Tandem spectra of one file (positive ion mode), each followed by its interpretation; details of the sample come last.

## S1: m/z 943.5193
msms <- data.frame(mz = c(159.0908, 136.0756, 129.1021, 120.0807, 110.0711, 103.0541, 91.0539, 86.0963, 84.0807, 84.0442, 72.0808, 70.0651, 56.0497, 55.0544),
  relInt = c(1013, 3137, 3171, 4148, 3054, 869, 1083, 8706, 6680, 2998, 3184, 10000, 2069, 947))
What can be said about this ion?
Small ions: 159.0908 C10H11N2+, 136.0756 C8H10NO+, 110.0711 C5H8N3+, 103.0541 C8H7+, 91.0539 C7H7+, 86.0963 C5H12N+, 84.0807 C5H10N+, 84.0442 C4H6NO+, 72.0808 C4H10N+, 70.0651 C4H8N+, 56.0497 C3H6N+, 55.0544 C4H7+. Possible markers: 136.0756 (tyrosine immonium), 110.0711 (histidine immonium), 86.0963 (leucine or isoleucine immonium). Elutes at 336 s.

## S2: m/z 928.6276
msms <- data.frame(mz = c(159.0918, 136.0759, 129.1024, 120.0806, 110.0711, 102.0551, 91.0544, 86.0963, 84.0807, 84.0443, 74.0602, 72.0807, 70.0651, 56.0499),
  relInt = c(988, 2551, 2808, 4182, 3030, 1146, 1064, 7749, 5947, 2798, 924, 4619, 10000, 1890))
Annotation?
Small ions: 159.0918 C10H11N2+, 136.0759 C8H10NO+, 110.0711 C5H8N3+, 102.0551 C4H8NO2+, 91.0544 C7H7+, 86.0963 C5H12N+, 84.0807 C5H10N+, 84.0443 C4H6NO+, 74.0602 C3H8NO+, 72.0807 C4H10N+, 70.0651 C4H8N+, 56.0499 C3H6N+. Possible markers: 136.0759 (tyrosine immonium), 110.0711 (histidine immonium), 86.0963 (leucine or isoleucine immonium). Elutes at 336 s.

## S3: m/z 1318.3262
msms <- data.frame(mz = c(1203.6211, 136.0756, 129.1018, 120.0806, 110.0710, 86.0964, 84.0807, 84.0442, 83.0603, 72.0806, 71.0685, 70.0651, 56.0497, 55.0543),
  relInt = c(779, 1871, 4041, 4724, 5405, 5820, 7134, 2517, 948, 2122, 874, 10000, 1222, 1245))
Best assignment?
Small ions: 136.0756 C8H10NO+, 110.0710 C5H8N3+, 86.0964 C5H12N+, 84.0807 C5H10N+, 84.0442 C4H6NO+, 83.0603 C4H7N2+, 72.0806 C4H10N+, 70.0651 C4H8N+, 56.0497 C3H6N+, 55.0543 C4H7+. Possible markers: 136.0756 (tyrosine immonium), 110.0710 (histidine immonium), 86.0964 (leucine or isoleucine immonium). Elutes at 337 s.

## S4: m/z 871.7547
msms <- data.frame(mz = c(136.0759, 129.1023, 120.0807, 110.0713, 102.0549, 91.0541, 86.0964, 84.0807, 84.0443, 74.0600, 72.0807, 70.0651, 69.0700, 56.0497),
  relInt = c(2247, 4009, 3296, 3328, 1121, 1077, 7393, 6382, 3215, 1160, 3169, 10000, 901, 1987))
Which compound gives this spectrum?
Small ions: 136.0759 C8H10NO+, 110.0713 C5H8N3+, 102.0549 C4H8NO2+, 91.0541 C7H7+, 86.0964 C5H12N+, 84.0807 C5H10N+, 84.0443 C4H6NO+, 74.0600 C3H8NO+, 72.0807 C4H10N+, 70.0651 C4H8N+, 69.0700 C5H9+, 56.0497 C3H6N+. Possible markers: 136.0759 (tyrosine immonium), 110.0713 (histidine immonium), 86.0964 (leucine or isoleucine immonium). Elutes at 338 s.

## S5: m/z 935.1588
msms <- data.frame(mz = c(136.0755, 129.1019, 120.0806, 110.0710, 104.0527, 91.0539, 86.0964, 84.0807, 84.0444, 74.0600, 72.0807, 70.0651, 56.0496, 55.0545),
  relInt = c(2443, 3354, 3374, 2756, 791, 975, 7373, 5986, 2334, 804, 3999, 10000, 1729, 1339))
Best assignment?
Small ions: 136.0755 C8H10NO+, 110.0710 C5H8N3+, 91.0539 C7H7+, 86.0964 C5H12N+, 84.0807 C5H10N+, 84.0444 C4H6NO+, 74.0600 C3H8NO+, 72.0807 C4H10N+, 70.0651 C4H8N+, 56.0496 C3H6N+, 55.0545 C4H7+. Possible markers: 136.0755 (tyrosine immonium), 110.0710 (histidine immonium), 86.0964 (leucine or isoleucine immonium). Elutes at 338 s.

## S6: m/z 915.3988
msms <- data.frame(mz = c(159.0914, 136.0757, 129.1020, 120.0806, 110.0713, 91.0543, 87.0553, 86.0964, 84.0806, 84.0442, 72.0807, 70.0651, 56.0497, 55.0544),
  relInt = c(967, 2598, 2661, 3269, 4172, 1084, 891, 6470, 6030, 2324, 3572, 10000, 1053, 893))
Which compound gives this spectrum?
Small ions: 159.0914 C10H11N2+, 136.0757 C8H10NO+, 110.0713 C5H8N3+, 91.0543 C7H7+, 87.0553 C3H7N2O+, 86.0964 C5H12N+, 84.0806 C5H10N+, 84.0442 C4H6NO+, 72.0807 C4H10N+, 70.0651 C4H8N+, 56.0497 C3H6N+, 55.0544 C4H7+. Possible markers: 136.0757 (tyrosine immonium), 110.0713 (histidine immonium), 86.0964 (leucine or isoleucine immonium). Elutes at 340 s.

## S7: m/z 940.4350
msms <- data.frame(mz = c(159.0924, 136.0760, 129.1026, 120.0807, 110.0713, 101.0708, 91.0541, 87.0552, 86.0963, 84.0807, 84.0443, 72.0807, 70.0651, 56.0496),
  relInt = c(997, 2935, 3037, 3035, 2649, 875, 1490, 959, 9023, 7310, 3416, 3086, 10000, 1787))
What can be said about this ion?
Small ions: 136.0760 C8H10NO+, 110.0713 C5H8N3+, 101.0708 C4H9N2O+, 91.0541 C7H7+, 87.0552 C3H7N2O+, 86.0963 C5H12N+, 84.0807 C5H10N+, 84.0443 C4H6NO+, 72.0807 C4H10N+, 70.0651 C4H8N+, 56.0496 C3H6N+. Possible markers: 136.0760 (tyrosine immonium), 110.0713 (histidine immonium), 86.0963 (leucine or isoleucine immonium). Elutes at 341 s.

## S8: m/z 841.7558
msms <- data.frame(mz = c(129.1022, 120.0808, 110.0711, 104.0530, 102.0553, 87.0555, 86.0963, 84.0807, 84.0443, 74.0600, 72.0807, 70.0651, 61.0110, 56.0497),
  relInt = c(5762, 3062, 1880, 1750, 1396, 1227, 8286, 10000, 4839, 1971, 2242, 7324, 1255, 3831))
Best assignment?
Small ions: 110.0711 C5H8N3+, 102.0553 C4H8NO2+, 87.0555 C3H7N2O+, 86.0963 C5H12N+, 84.0807 C5H10N+, 84.0443 C4H6NO+, 74.0600 C3H8NO+, 72.0807 C4H10N+, 70.0651 C4H8N+, 56.0497 C3H6N+. Possible markers: 110.0711 (histidine immonium), 86.0963 (leucine or isoleucine immonium), 84.0807 (lysine or pipecolate immonium). Elutes at 341 s.

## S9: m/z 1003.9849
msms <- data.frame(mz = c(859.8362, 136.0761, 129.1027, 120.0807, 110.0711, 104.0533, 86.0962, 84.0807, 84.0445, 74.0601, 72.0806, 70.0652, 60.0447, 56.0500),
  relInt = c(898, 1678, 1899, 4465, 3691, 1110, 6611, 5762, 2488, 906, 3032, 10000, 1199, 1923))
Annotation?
Small ions: 136.0761 C8H10NO+, 110.0711 C5H8N3+, 86.0962 C5H12N+, 84.0807 C5H10N+, 84.0445 C4H6NO+, 74.0601 C3H8NO+, 72.0806 C4H10N+, 70.0652 C4H8N+, 60.0447 C2H6NO+, 56.0500 C3H6N+. Possible markers: 136.0761 (tyrosine immonium), 110.0711 (histidine immonium), 86.0962 (leucine or isoleucine immonium). Elutes at 341 s.

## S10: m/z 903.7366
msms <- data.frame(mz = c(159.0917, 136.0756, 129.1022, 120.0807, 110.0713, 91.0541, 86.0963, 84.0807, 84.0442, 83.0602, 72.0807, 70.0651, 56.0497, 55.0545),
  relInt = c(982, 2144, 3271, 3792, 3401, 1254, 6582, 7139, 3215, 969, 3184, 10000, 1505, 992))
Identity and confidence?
Small ions: 159.0917 C10H11N2+, 136.0756 C8H10NO+, 110.0713 C5H8N3+, 91.0541 C7H7+, 86.0963 C5H12N+, 84.0807 C5H10N+, 84.0442 C4H6NO+, 83.0602 C4H7N2+, 72.0807 C4H10N+, 70.0651 C4H8N+, 56.0497 C3H6N+, 55.0545 C4H7+. Possible markers: 136.0756 (tyrosine immonium), 110.0713 (histidine immonium), 86.0963 (leucine or isoleucine immonium). Elutes at 342 s.

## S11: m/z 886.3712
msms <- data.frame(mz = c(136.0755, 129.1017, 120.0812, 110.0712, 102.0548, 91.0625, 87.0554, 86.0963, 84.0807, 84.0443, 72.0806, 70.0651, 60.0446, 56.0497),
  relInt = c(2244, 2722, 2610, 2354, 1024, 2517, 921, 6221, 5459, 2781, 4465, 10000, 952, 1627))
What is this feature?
Small ions: 136.0755 C8H10NO+, 110.0712 C5H8N3+, 102.0548 C4H8NO2+, 87.0554 C3H7N2O+, 86.0963 C5H12N+, 84.0807 C5H10N+, 84.0443 C4H6NO+, 72.0806 C4H10N+, 70.0651 C4H8N+, 60.0446 C2H6NO+, 56.0497 C3H6N+. Possible markers: 136.0755 (tyrosine immonium), 110.0712 (histidine immonium), 86.0963 (leucine or isoleucine immonium). Elutes at 342 s.

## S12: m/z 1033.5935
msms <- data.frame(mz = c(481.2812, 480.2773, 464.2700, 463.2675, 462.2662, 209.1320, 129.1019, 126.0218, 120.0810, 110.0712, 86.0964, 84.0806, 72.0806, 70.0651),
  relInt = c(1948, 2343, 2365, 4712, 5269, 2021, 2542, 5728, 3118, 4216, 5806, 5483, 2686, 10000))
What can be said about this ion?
The ion is C52H91N2O14S2+. What was isolated is the M+2 isotope of that ion. Elutes at 343 s.

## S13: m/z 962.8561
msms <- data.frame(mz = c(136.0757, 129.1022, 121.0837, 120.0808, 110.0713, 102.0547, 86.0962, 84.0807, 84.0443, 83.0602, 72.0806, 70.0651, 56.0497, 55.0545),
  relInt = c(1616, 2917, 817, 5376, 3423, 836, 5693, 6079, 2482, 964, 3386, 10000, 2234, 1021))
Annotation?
Small ions: 136.0757 C8H10NO+, 110.0713 C5H8N3+, 102.0547 C4H8NO2+, 86.0962 C5H12N+, 84.0807 C5H10N+, 84.0443 C4H6NO+, 83.0602 C4H7N2+, 72.0806 C4H10N+, 70.0651 C4H8N+, 56.0497 C3H6N+, 55.0545 C4H7+. Possible markers: 136.0757 (tyrosine immonium), 110.0713 (histidine immonium), 86.0962 (leucine or isoleucine immonium). Elutes at 344 s.

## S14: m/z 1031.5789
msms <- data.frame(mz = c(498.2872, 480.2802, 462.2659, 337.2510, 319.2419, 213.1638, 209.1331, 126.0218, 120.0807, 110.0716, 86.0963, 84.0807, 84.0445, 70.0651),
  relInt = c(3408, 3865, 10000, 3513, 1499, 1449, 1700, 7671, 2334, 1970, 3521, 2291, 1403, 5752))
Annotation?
Small ions: 86.0963 C5H12N+, 84.0807 C5H10N+, 84.0445 C4H6NO+, 70.0651 C4H8N+. Possible markers: 86.0963 (leucine or isoleucine immonium), 84.0807 (lysine or pipecolate immonium), 70.0651 (proline immonium). Elutes at 345 s.

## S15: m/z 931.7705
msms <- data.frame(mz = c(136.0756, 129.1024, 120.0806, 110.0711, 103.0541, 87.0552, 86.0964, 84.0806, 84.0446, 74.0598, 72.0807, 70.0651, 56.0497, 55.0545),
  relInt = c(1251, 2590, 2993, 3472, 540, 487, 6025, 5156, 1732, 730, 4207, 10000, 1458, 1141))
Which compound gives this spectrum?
Small ions: 136.0756 C8H10NO+, 110.0711 C5H8N3+, 103.0541 C8H7+, 86.0964 C5H12N+, 84.0806 C5H10N+, 84.0446 C4H6NO+, 74.0598 C3H8NO+, 72.0807 C4H10N+, 70.0651 C4H8N+, 56.0497 C3H6N+, 55.0545 C4H7+. Possible markers: 110.0711 (histidine immonium), 86.0964 (leucine or isoleucine immonium), 84.0806 (lysine or pipecolate immonium). Elutes at 349 s.

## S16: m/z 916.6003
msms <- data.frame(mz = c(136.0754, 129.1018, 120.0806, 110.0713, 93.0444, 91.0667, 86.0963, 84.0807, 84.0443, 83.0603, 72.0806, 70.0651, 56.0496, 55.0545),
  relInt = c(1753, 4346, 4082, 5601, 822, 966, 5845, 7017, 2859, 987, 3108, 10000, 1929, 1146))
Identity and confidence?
Small ions: 136.0754 C8H10NO+, 110.0713 C5H8N3+, 93.0444 C5H5N2+, 86.0963 C5H12N+, 84.0807 C5H10N+, 84.0443 C4H6NO+, 83.0603 C4H7N2+, 72.0806 C4H10N+, 70.0651 C4H8N+, 56.0496 C3H6N+, 55.0545 C4H7+. Possible markers: 136.0754 (tyrosine immonium), 110.0713 (histidine immonium), 86.0963 (leucine or isoleucine immonium). Elutes at 349 s.

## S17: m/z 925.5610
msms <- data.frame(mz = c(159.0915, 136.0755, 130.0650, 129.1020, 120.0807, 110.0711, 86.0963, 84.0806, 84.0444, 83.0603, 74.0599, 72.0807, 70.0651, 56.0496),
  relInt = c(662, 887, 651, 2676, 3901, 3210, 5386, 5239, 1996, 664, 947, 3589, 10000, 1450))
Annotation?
Small ions: 159.0915 C10H11N2+, 136.0755 C8H10NO+, 130.0650 C9H8N+, 110.0711 C5H8N3+, 86.0963 C5H12N+, 84.0806 C5H10N+, 84.0444 C4H6NO+, 83.0603 C4H7N2+, 74.0599 C3H8NO+, 72.0807 C4H10N+, 70.0651 C4H8N+, 56.0496 C3H6N+. Possible markers: 110.0711 (histidine immonium), 86.0963 (leucine or isoleucine immonium), 84.0806 (lysine or pipecolate immonium). Elutes at 351 s.

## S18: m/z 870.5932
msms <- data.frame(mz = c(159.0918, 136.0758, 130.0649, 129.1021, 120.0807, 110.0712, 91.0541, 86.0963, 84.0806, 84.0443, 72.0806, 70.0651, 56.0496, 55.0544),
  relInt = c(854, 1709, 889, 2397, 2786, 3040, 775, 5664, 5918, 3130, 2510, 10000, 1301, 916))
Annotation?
Small ions: 159.0918 C10H11N2+, 136.0758 C8H10NO+, 130.0649 C9H8N+, 110.0712 C5H8N3+, 91.0541 C7H7+, 86.0963 C5H12N+, 84.0806 C5H10N+, 84.0443 C4H6NO+, 72.0806 C4H10N+, 70.0651 C4H8N+, 56.0496 C3H6N+, 55.0544 C4H7+. Possible markers: 136.0758 (tyrosine immonium), 110.0712 (histidine immonium), 86.0963 (leucine or isoleucine immonium). Elutes at 351 s.

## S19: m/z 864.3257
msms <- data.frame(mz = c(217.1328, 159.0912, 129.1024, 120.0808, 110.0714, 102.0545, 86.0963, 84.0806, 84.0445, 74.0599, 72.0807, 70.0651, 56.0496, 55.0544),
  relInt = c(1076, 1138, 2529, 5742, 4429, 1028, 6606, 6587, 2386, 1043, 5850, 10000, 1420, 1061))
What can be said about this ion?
Small ions: 159.0912 C10H11N2+, 110.0714 C5H8N3+, 102.0545 C4H8NO2+, 86.0963 C5H12N+, 84.0806 C5H10N+, 84.0445 C4H6NO+, 74.0599 C3H8NO+, 72.0807 C4H10N+, 70.0651 C4H8N+, 56.0496 C3H6N+, 55.0544 C4H7+. Possible markers: 110.0714 (histidine immonium), 86.0963 (leucine or isoleucine immonium), 84.0806 (lysine or pipecolate immonium). Elutes at 352 s.

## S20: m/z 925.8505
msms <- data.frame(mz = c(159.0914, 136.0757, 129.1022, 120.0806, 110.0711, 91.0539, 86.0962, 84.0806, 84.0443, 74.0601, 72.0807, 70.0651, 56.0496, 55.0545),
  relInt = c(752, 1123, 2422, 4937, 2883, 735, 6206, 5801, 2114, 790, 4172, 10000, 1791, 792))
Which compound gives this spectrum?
Small ions: 159.0914 C10H11N2+, 136.0757 C8H10NO+, 110.0711 C5H8N3+, 91.0539 C7H7+, 86.0962 C5H12N+, 84.0806 C5H10N+, 84.0443 C4H6NO+, 74.0601 C3H8NO+, 72.0807 C4H10N+, 70.0651 C4H8N+, 56.0496 C3H6N+, 55.0545 C4H7+. Possible markers: 110.0711 (histidine immonium), 86.0962 (leucine or isoleucine immonium), 84.0806 (lysine or pipecolate immonium). Elutes at 353 s.

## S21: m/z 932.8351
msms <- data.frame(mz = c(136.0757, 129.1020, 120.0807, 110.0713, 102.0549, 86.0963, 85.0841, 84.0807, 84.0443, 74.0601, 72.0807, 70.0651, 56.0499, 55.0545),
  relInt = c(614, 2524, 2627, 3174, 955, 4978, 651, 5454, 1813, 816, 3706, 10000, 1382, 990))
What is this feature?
Small ions: 136.0757 C8H10NO+, 110.0713 C5H8N3+, 102.0549 C4H8NO2+, 86.0963 C5H12N+, 84.0807 C5H10N+, 84.0443 C4H6NO+, 74.0601 C3H8NO+, 72.0807 C4H10N+, 70.0651 C4H8N+, 56.0499 C3H6N+, 55.0545 C4H7+. Possible markers: 110.0713 (histidine immonium), 86.0963 (leucine or isoleucine immonium), 84.0807 (lysine or pipecolate immonium). Elutes at 355 s.

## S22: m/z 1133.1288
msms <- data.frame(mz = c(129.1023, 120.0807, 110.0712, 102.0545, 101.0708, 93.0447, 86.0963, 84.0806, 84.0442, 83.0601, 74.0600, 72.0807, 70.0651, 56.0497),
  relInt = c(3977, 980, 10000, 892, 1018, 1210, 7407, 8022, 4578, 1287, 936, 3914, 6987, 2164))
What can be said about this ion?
Small ions: 110.0712 C5H8N3+, 102.0545 C4H8NO2+, 101.0708 C4H9N2O+, 93.0447 C5H5N2+, 86.0963 C5H12N+, 84.0806 C5H10N+, 84.0442 C4H6NO+, 83.0601 C4H7N2+, 74.0600 C3H8NO+, 72.0807 C4H10N+, 70.0651 C4H8N+, 56.0497 C3H6N+. Possible markers: 110.0712 (histidine immonium), 86.0963 (leucine or isoleucine immonium), 84.0806 (lysine or pipecolate immonium). Elutes at 355 s.

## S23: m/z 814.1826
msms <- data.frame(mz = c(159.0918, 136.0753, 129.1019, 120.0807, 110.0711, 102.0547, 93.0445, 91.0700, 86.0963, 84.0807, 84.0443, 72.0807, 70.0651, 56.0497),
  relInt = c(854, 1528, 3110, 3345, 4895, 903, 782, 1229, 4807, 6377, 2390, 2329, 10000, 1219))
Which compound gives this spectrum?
Small ions: 159.0918 C10H11N2+, 136.0753 C8H10NO+, 110.0711 C5H8N3+, 102.0547 C4H8NO2+, 93.0445 C5H5N2+, 86.0963 C5H12N+, 84.0807 C5H10N+, 84.0443 C4H6NO+, 72.0807 C4H10N+, 70.0651 C4H8N+, 56.0497 C3H6N+. Possible markers: 136.0753 (tyrosine immonium), 110.0711 (histidine immonium), 86.0963 (leucine or isoleucine immonium). Elutes at 357 s.

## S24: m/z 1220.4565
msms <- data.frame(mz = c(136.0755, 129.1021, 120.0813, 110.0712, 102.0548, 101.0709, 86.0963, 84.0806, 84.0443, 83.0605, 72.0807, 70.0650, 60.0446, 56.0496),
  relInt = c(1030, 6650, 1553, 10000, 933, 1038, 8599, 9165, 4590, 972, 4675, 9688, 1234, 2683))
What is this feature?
Small ions: 136.0755 C8H10NO+, 110.0712 C5H8N3+, 102.0548 C4H8NO2+, 101.0709 C4H9N2O+, 86.0963 C5H12N+, 84.0806 C5H10N+, 84.0443 C4H6NO+, 83.0605 C4H7N2+, 72.0807 C4H10N+, 70.0650 C4H8N+, 60.0446 C2H6NO+, 56.0496 C3H6N+. Possible markers: 110.0712 (histidine immonium), 86.0963 (leucine or isoleucine immonium), 84.0806 (lysine or pipecolate immonium). Elutes at 358 s.

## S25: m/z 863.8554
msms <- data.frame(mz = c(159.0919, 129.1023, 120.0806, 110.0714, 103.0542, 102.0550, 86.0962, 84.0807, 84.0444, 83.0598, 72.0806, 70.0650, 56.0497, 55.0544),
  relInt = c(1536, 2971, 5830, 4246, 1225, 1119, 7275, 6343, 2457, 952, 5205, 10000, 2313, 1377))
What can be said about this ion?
Small ions: 159.0919 C10H11N2+, 103.0542 C8H7+, 102.0550 C4H8NO2+, 86.0962 C5H12N+, 84.0807 C5H10N+, 84.0444 C4H6NO+, 83.0598 C4H7N2+, 72.0806 C4H10N+, 70.0650 C4H8N+, 56.0497 C3H6N+, 55.0544 C4H7+. Possible markers: 159.0919 (tryptophan immonium), 86.0962 (leucine or isoleucine immonium), 84.0807 (lysine or pipecolate immonium). Elutes at 360 s.

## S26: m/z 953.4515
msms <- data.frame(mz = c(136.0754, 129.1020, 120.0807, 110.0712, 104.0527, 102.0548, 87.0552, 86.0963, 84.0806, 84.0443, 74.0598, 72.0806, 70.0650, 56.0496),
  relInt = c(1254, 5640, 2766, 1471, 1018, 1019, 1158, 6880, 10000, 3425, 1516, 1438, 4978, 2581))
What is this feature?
Small ions: 136.0754 C8H10NO+, 110.0712 C5H8N3+, 102.0548 C4H8NO2+, 87.0552 C3H7N2O+, 86.0963 C5H12N+, 84.0806 C5H10N+, 84.0443 C4H6NO+, 74.0598 C3H8NO+, 72.0806 C4H10N+, 70.0650 C4H8N+, 56.0496 C3H6N+. Possible markers: 86.0963 (leucine or isoleucine immonium), 84.0806 (lysine or pipecolate immonium), 84.0443 (glutamate or glutamine fragment). Elutes at 361 s.

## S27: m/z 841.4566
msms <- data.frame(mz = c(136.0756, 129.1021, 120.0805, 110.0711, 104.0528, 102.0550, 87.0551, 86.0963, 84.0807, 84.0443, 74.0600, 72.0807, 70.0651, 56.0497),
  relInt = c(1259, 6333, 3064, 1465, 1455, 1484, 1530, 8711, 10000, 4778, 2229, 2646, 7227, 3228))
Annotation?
Small ions: 136.0756 C8H10NO+, 110.0711 C5H8N3+, 102.0550 C4H8NO2+, 87.0551 C3H7N2O+, 86.0963 C5H12N+, 84.0807 C5H10N+, 84.0443 C4H6NO+, 74.0600 C3H8NO+, 72.0807 C4H10N+, 70.0651 C4H8N+, 56.0497 C3H6N+. Possible markers: 86.0963 (leucine or isoleucine immonium), 84.0807 (lysine or pipecolate immonium), 84.0443 (glutamate or glutamine fragment). Elutes at 363 s.

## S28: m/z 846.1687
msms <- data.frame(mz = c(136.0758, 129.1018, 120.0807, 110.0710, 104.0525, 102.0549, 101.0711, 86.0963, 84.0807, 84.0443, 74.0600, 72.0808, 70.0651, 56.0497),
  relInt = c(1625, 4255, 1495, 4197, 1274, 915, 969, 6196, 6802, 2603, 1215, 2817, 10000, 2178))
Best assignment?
Small ions: 136.0758 C8H10NO+, 110.0710 C5H8N3+, 102.0549 C4H8NO2+, 101.0711 C4H9N2O+, 86.0963 C5H12N+, 84.0807 C5H10N+, 84.0443 C4H6NO+, 74.0600 C3H8NO+, 72.0808 C4H10N+, 70.0651 C4H8N+, 56.0497 C3H6N+. Possible markers: 136.0758 (tyrosine immonium), 110.0710 (histidine immonium), 86.0963 (leucine or isoleucine immonium). Elutes at 364 s.

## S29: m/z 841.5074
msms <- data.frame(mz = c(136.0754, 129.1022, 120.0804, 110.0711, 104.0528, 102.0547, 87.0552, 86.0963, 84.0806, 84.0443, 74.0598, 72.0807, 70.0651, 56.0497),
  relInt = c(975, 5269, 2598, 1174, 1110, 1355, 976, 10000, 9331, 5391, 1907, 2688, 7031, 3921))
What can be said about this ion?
Small ions: 136.0754 C8H10NO+, 110.0711 C5H8N3+, 102.0547 C4H8NO2+, 87.0552 C3H7N2O+, 86.0963 C5H12N+, 84.0806 C5H10N+, 84.0443 C4H6NO+, 74.0598 C3H8NO+, 72.0807 C4H10N+, 70.0651 C4H8N+, 56.0497 C3H6N+. Possible markers: 86.0963 (leucine or isoleucine immonium), 84.0806 (lysine or pipecolate immonium), 84.0443 (glutamate or glutamine fragment). Elutes at 366 s.

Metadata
Sample origin: Mus musculus
Instrument: Q Exactive
Run details: material: liver; extract: 70% methanol
Dataset: BAAT knockout mouse metabolome
Tags: Mouse, bile acid, BAAT
Accession: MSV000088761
